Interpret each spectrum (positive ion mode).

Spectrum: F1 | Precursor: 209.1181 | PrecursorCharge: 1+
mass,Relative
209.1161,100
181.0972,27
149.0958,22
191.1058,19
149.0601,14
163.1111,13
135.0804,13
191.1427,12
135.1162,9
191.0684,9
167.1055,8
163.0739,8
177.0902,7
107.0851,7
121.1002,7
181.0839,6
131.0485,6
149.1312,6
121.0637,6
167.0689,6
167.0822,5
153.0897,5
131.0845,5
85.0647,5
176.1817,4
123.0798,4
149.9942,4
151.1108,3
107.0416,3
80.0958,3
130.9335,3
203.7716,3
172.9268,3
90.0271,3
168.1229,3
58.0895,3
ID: Precursor loses C2H4O2 to 149.0958. Low-mass fragments fit 163.1111 C11H15O+, 149.0958 C10H13O+, 135.1162 C10H15+, 135.0804 C9H11O+, 123.0798 C8H11O+, 107.0851 C8H11+, 85.0647 C5H9O+. tR 902 s.

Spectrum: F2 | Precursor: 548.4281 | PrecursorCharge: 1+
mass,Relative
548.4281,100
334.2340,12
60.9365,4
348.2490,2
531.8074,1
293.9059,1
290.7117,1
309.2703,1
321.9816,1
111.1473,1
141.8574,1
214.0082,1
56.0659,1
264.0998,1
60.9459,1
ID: Likely formula C31H59NO5 ([M+Na]+, ion C31H59NNaO5+). A better scan would help confirm this. Estimated probability 0.76. tR 780 s.
Chance of each structure for C31H59NO5 [M+Na]+: 2-(8-tridecanoyloxyhexadecanoylamino)acetic acid, CCCCCCCCCCCCC(=O)OC(CCCCCCCC)CCCCCCC(=O)NCC(=O)O: 0.06; 2-(8-tetradecanoyloxypentadecanoylamino)acetic acid, CCCCCCCCCCCCCC(=O)OC(CCCCCCC)CCCCCCC(=O)NCC(=O)O: 0.03; CCCCCCCCCCCCCC(CC(=O)NCC(=O)O)OC(=O)CCCCCCCCCCCC (in silico): 0.03; not listed: 0.88
Annotated peaks: 548.4281 C31H59NNaO5+ precursor; 348.2490 C19H35NNaO3+; 334.2340 C18H33NNaO3+

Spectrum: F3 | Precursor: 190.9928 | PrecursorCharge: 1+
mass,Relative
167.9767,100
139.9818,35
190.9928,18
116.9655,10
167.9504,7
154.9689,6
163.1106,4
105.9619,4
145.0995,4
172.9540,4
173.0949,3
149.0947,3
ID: Reads as inorganic or metal-containing ion. Estimated probability 0.80. tR 855 s.

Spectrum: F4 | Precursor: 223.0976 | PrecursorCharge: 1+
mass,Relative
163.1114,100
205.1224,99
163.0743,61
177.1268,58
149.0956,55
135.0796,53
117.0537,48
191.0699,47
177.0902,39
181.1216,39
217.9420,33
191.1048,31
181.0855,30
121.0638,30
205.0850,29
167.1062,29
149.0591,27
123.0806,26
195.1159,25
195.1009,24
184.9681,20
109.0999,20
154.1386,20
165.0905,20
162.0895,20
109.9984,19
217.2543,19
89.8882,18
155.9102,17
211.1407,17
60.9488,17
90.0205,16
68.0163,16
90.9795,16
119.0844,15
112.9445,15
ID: Precursor loses CH4O to 191.0699. Low-mass fragments fit 163.1114 C11H15O+, 149.0956 C10H13O+, 135.0796 C9H11O+, 123.0806 C8H11O+, 117.0537 C5H9O3+. tR 883 s.

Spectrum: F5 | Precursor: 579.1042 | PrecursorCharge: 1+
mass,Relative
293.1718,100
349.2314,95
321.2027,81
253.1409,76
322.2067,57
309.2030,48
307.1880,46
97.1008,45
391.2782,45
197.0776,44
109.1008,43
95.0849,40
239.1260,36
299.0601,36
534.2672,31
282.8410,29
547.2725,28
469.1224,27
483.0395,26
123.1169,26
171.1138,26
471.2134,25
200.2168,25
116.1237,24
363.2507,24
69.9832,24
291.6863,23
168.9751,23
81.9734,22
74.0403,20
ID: Low-mass fragments fit 123.1169 C9H15+, 109.1008 C8H13+, 97.1008 C7H13+, 95.0849 C7H11+. tR 672 s.

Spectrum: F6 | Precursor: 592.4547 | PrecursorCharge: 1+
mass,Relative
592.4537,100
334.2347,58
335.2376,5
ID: Likely formula C33H63NO6 ([M+Na]+, ion C33H63NNaO6+). Likely class: Carboxylic acids and derivatives. Estimated probability 0.90. tR 757 s.
Chance of each structure for C33H63NO6 [M+Na]+: CC(C)CCCCCCCCCCC(CC(=O)NCC(=O)O)OC(=O)CC(O)CCCCCCCCCC(C)C (in silico): 0.12; COC(=O)CNC(=O)CC(CCCCCCCCCC(C)C)OC(=O)CC(O)CCCCCCCCCC(C)C (in silico): 0.05; not listed: 0.83
Annotated peaks: 592.4537 C33H63NNaO6+ precursor; 334.2347 C18H33NNaO3+

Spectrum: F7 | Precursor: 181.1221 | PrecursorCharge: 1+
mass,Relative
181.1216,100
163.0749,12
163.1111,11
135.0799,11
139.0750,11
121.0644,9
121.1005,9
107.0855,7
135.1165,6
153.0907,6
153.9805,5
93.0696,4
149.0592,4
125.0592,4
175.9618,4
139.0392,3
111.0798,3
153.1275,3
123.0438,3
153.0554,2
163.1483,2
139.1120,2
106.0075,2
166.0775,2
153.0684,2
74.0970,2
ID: Likely formula C11H16O2 ([M+H]+, ion C11H17O2+). Estimated probability 0.72. tR 903 s.
Chance of each structure for C11H16O2 [M+H]+: Dihydroactinidiolide, CC1(C)CCCC2(C)OC(=O)C=C12: 0.14; not listed: 0.86
Annotated peaks: 181.1216 C11H17O2+ precursor; 163.1111 C11H15O+ loss of H2O; 153.1275 C10H17O+ loss of CO; 153.0907 C9H13O2+ loss of C2H4; 139.1120 C9H15O+ loss of C2H2O; 139.0750 C8H11O2+ loss of C3H6; 135.1165 C10H15+ loss of CH2O2; 135.0799 C9H11O+ loss of C2H6O; 125.0592 C7H9O2+ loss of C4H8; 123.0438 C7H7O2+ loss of C4H10; 121.1005 C9H13+ loss of C2H4O2; 121.0644 C8H9O+ loss of C3H8O; 111.0798 C7H11O+ loss of C4H6O; 107.0855 C8H11+ loss of C3H6O2; 93.0696 C7H9+ loss of C4H8O2

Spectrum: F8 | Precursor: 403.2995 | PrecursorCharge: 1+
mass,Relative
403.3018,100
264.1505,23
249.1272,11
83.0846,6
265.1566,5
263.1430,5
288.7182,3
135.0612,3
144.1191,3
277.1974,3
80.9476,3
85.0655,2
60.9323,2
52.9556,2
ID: Formula candidates: C29H39O+ 0.58. Assuming C29H39O+: fragment formulas: 263.1430 C19H19O+, 249.1272 C18H17O+, 85.0655 C5H9O+, 83.0846 C6H11+. tR 750 s.

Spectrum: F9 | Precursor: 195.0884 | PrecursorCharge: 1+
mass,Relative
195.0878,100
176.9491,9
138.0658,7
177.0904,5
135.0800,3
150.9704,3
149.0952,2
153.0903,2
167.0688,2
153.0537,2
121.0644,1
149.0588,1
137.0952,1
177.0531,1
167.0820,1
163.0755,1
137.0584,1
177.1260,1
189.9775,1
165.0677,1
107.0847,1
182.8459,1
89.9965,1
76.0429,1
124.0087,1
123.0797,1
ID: Low-mass fragments fit 138.0658 C6H8N3O+, 135.0800 C9H11O+, 123.0797 C8H11O+, 121.0644 C8H9O+. tR 953 s.

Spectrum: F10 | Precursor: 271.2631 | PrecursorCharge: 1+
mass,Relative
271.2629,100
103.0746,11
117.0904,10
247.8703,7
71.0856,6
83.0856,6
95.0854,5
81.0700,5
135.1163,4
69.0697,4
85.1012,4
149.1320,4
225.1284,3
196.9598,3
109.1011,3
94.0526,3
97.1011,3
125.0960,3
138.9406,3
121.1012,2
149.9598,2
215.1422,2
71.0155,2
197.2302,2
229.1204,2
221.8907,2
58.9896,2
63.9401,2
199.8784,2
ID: Likely formula C17H34O2 ([M+H]+, ion C17H35O2+). Estimated probability 1.00. tR 922 s.
Chance of each structure for C17H34O2 [M+H]+: Methyl hexadecanoate, CCCCCCCCCCCCCCCC(=O)OC: 0.26; not listed: 0.74
Annotated peaks: 271.2629 C17H35O2+ precursor; 149.1320 C11H17+; 135.1163 C10H15+; 125.0960 C8H13O+; 121.1012 C9H13+; 117.0904 C6H13O2+; 109.1011 C8H13+; 103.0746 C5H11O2+; 97.1011 C7H13+; 95.0854 C7H11+; 85.1012 C6H13+; 83.0856 C6H11+; 81.0700 C6H9+; 71.0856 C5H11+; 69.0697 C5H9+

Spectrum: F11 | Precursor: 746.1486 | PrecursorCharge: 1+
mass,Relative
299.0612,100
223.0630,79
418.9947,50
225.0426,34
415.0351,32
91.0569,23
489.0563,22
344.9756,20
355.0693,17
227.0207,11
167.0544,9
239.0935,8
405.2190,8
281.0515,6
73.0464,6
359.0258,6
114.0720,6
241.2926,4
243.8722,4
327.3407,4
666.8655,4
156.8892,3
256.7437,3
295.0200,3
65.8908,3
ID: Reads as siloxane background ion. Estimated probability 0.95. tR 767 s.

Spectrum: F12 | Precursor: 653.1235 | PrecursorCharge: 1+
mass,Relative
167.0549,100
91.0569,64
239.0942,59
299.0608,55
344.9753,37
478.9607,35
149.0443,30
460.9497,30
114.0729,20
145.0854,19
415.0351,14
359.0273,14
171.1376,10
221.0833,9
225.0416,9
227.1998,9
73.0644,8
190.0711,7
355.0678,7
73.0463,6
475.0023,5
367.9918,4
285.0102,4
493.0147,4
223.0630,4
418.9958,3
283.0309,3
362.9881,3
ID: Reads as siloxane background ion. Estimated probability 0.95. tR 678 s.

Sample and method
MS platform: Q Exactive
Run type: standard
Title: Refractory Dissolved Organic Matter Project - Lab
Tags: dissolved organic matter
Repository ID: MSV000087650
